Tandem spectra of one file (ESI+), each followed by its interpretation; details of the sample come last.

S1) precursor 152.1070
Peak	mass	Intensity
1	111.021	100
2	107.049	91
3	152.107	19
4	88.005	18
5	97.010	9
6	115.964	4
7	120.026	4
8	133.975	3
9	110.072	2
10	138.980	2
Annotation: Mass differences fit C2H7N to 107.049. Ion formula probably C9H14NO+. Much of the strong signal is not assigned to this ion. Eluted at 14.1 min.

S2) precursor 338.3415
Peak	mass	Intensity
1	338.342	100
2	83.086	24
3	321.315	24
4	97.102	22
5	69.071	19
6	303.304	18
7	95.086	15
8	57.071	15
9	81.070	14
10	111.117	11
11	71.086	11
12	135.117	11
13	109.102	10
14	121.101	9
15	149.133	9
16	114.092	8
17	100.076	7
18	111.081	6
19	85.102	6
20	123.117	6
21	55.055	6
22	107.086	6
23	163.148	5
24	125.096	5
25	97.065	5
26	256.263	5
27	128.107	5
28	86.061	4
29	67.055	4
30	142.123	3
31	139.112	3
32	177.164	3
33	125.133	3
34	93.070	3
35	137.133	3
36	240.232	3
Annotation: Mass differences fit NH3 to 321.315, H2O + NH3 to 303.304. Main product ions: 321.315 C22H41O+, 303.304 C22H39+, 97.102 C7H13+, 95.086 C7H11+, 83.086 C6H11+, 69.071 C5H9+. Likely formula C22H43NO ([M+H]+, ion C22H44NO+). Class: Fatty Acyls. Eluted at 14.2 min.

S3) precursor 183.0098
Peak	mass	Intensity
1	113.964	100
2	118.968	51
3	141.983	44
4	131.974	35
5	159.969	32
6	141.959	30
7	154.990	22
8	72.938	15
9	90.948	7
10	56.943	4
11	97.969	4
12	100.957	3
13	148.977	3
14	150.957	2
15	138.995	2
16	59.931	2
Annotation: Reads as inorganic or metal-containing ion. Eluted at 14.2 min.

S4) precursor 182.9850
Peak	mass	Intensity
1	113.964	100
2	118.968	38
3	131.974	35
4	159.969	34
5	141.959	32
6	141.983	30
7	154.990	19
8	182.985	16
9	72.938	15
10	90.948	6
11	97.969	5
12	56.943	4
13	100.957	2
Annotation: Reads as inorganic or metal-containing ion. Eluted at 14.2 min.

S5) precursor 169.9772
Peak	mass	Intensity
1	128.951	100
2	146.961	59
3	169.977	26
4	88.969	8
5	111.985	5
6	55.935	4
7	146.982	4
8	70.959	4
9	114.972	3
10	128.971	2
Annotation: Reads as inorganic or metal-containing ion. Eluted at 14.2 min.

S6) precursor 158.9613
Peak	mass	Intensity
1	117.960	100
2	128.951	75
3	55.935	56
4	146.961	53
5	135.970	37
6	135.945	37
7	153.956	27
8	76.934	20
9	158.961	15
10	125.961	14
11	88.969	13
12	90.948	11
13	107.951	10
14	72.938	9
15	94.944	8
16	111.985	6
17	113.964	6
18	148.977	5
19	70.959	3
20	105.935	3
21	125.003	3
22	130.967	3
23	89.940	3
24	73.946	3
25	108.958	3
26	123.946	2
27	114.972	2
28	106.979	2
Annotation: Reads as inorganic or metal-containing ion. Eluted at 14.2 min.

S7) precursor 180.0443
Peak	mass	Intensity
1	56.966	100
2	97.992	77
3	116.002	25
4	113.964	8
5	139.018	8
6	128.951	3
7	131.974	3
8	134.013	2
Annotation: Reads as calcium adduct ion (CaC6H10N3O+). Eluted at 14.2 min.

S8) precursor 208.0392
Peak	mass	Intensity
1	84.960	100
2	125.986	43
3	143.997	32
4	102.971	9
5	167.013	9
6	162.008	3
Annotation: Reads as calcium adduct ion (CaC7H10N3O2+). Eluted at 14.2 min.

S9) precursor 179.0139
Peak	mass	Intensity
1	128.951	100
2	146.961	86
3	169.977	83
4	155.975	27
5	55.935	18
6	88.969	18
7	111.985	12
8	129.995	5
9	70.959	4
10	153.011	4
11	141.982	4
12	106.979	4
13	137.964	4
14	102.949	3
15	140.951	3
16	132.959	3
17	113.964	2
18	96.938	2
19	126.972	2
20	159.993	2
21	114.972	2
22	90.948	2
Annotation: Reads as inorganic or metal-containing ion. Eluted at 14.2 min.

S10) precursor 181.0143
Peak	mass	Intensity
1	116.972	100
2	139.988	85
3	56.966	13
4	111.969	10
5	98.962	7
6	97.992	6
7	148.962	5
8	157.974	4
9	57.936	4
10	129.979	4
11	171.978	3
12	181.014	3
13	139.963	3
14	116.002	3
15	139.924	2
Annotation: Reads as inorganic or metal-containing ion. Eluted at 14.3 min.

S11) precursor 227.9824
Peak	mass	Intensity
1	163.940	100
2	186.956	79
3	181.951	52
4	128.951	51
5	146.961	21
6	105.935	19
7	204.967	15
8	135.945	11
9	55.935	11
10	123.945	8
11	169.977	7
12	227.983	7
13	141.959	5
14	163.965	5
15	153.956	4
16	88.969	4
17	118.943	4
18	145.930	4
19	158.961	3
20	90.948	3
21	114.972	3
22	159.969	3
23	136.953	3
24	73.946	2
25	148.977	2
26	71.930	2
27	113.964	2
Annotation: Reads as inorganic or metal-containing ion. Eluted at 14.3 min.

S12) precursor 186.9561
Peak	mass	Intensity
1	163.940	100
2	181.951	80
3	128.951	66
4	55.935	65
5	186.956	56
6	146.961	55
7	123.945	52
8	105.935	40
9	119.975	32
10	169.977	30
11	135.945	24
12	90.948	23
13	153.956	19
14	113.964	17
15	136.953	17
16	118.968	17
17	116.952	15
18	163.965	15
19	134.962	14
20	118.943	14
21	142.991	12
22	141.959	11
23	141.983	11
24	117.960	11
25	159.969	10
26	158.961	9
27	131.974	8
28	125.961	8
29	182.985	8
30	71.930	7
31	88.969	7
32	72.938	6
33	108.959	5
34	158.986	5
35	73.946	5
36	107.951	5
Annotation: Reads as inorganic or metal-containing ion. Eluted at 14.3 min.

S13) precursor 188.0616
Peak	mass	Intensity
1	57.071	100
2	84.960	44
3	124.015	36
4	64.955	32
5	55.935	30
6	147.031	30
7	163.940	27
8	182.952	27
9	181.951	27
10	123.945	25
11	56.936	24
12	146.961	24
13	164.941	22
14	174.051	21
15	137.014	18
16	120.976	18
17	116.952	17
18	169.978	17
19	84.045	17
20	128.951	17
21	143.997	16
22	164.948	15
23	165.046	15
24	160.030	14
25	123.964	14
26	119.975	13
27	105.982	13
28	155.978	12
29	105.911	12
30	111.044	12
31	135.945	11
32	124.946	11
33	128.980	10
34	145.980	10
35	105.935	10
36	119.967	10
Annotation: Mass differences fit C2H4 to 160.030. Eluted at 14.3 min.

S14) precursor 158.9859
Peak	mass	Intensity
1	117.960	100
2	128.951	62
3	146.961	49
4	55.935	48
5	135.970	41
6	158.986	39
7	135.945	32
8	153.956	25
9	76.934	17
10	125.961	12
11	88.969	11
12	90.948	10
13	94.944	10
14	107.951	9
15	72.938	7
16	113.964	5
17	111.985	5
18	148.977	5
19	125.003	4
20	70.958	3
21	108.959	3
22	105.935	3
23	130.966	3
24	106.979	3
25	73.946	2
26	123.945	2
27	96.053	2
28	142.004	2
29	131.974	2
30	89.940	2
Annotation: Reads as inorganic or metal-containing ion. Eluted at 14.3 min.

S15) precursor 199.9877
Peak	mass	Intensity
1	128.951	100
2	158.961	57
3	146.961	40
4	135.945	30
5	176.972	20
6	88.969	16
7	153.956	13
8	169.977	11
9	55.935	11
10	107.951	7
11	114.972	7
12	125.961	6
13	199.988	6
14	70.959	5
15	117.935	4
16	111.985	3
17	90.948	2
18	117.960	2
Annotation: Reads as inorganic or metal-containing ion. Eluted at 14.3 min.

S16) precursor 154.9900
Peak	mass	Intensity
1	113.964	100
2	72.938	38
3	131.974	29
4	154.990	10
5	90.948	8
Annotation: Reads as inorganic or metal-containing ion. Eluted at 14.3 min.

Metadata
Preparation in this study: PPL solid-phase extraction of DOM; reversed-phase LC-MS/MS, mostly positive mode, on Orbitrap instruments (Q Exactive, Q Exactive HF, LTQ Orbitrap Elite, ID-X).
Sample metadata: run type: pooled QC; method: laboratory 8
Data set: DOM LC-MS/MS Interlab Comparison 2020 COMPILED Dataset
